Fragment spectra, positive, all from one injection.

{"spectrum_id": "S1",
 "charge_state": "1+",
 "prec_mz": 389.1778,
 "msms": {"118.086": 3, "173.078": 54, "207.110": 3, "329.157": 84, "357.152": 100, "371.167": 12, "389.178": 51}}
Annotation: Tentative composition C16H30NaO9+. Confidence 0.64. Eluted at 140 s.
Assigned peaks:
- 173.078: C6H14NaO4+
- 329.157: C14H26NaO7+ (loss of C2H4O2)
- 357.152: C15H26NaO8+ (loss of CH4O)
- 371.167: C16H28NaO8+ (loss of H2O)
- 389.178: C16H30NaO9+ (precursor)

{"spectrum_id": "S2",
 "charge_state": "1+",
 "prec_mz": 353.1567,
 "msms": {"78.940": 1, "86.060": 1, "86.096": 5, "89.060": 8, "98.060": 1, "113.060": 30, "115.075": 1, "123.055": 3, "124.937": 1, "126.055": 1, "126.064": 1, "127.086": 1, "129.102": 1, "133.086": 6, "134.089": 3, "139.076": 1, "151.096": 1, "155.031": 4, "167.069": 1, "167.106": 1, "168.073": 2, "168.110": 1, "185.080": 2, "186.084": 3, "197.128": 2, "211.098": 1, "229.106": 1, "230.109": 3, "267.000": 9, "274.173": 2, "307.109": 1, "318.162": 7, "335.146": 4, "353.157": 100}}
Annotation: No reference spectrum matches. No formula scored well. Neutral losses: H2O to 335.146. Low-mass fragments fit 133.086 C6H13O3+, 89.060 C4H9O2+, 86.096 C5H12N+. Possible markers: 133.086 (polyethylene glycol unit), 89.060 (polyethylene glycol unit), 86.096 (leucine or isoleucine immonium). Eluted at 146 s.

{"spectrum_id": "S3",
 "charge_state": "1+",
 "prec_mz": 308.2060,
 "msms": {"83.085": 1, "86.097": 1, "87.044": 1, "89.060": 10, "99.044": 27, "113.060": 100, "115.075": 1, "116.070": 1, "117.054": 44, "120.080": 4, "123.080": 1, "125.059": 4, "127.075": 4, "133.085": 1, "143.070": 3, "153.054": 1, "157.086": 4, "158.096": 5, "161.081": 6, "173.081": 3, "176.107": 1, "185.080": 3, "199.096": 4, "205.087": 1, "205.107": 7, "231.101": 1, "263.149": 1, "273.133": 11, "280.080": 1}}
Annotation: Tentative composition C14H30NO6+. Confidence 0.62. Eluted at 149 s.
Assigned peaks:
- 89.060: C4H9O2+
- 99.044: C5H7O2+
- 113.060: C6H9O2+
- 117.054: C5H9O3+
- 120.080: C8H10N+
- 125.059: C7H9O2+
- 158.096: C11H12N+
- 161.081: C7H13O4+
- 205.107: C9H17O5+

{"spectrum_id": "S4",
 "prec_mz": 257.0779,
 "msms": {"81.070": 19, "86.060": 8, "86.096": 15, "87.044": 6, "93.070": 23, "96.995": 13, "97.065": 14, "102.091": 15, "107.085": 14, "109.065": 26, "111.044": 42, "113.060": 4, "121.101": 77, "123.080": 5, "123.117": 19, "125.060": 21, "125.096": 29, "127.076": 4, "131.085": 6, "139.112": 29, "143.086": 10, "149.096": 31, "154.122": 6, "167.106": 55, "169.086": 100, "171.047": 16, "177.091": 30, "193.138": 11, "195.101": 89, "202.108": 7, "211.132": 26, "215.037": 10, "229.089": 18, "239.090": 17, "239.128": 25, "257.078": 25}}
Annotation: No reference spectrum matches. No formula scored well. Low-mass fragments fit 149.096 C10H13O+, 143.086 C11H11+, 131.085 C10H11+, 125.060 C7H9O2+, 121.101 C9H13+, 111.044 C6H7O2+, 109.065 C7H9O+, 107.085 C8H11+, 97.065 C6H9O+, 93.070 C7H9+, 87.044 C4H7O2+, 86.096 C5H12N+, 86.060 C4H8NO+, 81.070 C6H9+. Possible markers: 86.096 (leucine or isoleucine immonium). Eluted at 138 s.

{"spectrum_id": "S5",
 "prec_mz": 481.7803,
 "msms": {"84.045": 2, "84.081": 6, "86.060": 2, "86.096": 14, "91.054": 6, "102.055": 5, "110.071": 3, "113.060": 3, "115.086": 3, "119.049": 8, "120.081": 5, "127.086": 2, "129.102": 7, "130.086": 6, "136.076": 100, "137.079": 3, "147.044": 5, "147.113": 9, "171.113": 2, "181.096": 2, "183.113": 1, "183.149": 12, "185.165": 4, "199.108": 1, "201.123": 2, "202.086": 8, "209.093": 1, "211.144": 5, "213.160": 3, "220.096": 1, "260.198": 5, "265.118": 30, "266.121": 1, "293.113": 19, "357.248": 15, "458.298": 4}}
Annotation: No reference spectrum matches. No formula scored well. Low-mass fragments fit 147.113 C6H15N2O2+, 136.076 C8H10NO+, 130.086 C6H12NO2+, 129.102 C6H13N2O+, 102.055 C4H8NO2+, 91.054 C7H7+, 86.096 C5H12N+, 84.081 C5H10N+. Possible markers: 136.076 (tyrosine immonium). Eluted at 138 s.

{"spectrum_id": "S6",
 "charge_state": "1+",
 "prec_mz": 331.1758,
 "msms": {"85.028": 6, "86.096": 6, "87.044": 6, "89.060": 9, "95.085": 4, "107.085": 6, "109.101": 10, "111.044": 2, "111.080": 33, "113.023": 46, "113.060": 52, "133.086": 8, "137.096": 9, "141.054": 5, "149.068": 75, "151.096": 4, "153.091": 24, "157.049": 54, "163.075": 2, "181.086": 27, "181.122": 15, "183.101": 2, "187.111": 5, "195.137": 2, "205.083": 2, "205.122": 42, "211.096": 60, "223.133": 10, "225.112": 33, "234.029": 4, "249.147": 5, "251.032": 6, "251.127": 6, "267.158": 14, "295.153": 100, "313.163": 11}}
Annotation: Tentative composition C16H27O7+. A better scan would help confirm this. Confidence 0.54. Eluted at 145 s.
Assigned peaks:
- 85.028: C4H5O2+
- 87.044: C4H7O2+
- 89.060: C4H9O2+
- 107.085: C8H11+
- 109.101: C8H13+
- 111.080: C7H11O+
- 113.023: C5H5O3+
- 113.060: C6H9O2+
- 133.086: C6H13O3+
- 137.096: C9H13O+
- 141.054: C7H9O3+
- 151.096: C6H15O4+
- 153.091: C9H13O2+
- 157.049: C7H9O4+
- 181.086: C10H13O3+
- 181.122: C11H17O2+
- 187.111: C13H15O+
- 205.122: C13H17O2+
- 211.096: C11H15O4+
- 223.133: C13H19O3+
- 225.112: C12H17O4+
- 249.147: C15H21O3+ (loss of CH6O4)
- 251.127: C14H19O4+ (loss of C2H8O3)
- 267.158: C15H23O4+ (loss of CH2O2 + H2O)
- 295.153: C16H23O5+ (loss of 2 H2O)
- 313.163: C16H25O6+ (loss of H2O)

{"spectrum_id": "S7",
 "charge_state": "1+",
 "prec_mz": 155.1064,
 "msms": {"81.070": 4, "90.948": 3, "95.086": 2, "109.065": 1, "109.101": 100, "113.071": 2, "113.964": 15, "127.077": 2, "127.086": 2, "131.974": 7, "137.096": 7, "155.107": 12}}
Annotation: Likely formula C9H14O2 ([M+H]+, ion C9H15O2+). Confidence 0.89. Eluted at 142 s.
Assigned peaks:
- 81.070: C6H9+ (loss of C3H6O2)
- 109.101: C8H13+ (loss of CH2O2)
- 137.096: C9H13O+ (loss of H2O)
- 155.107: C9H15O2+ (precursor)

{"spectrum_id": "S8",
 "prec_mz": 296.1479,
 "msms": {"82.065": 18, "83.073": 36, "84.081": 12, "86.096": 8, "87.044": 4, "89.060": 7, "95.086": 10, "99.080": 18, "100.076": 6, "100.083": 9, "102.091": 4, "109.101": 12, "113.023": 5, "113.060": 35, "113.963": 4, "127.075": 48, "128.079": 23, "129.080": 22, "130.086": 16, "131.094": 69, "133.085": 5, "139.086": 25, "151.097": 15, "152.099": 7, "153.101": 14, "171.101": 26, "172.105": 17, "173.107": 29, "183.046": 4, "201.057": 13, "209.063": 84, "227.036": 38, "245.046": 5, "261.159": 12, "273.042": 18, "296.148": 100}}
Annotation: Tentative composition C15H22NO5+. A better scan would help confirm this. Confidence 0.67. Eluted at 141 s.
Assigned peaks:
- 82.065: C5H8N+
- 84.081: C5H10N+
- 86.096: C5H12N+
- 87.044: C4H7O2+
- 89.060: C4H9O2+
- 95.086: C7H11+
- 99.080: C6H11O+
- 100.076: C5H10NO+
- 102.091: C5H12NO+
- 109.101: C8H13+
- 113.023: C5H5O3+
- 113.060: C6H9O2+
- 127.075: C7H11O2+
- 130.086: C6H12NO2+
- 133.085: C6H13O3+
- 151.097: C6H15O4+
- 171.101: C9H15O3+
- 296.148: C15H22NO5+ (precursor)

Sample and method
The study covers: Homo sapiens, Petrolisthes galathinus 'White Teeth'
Mass spectrometer: Q Exactive
Sample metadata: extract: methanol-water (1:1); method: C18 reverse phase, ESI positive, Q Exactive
Dataset: phase2 1000 teeth
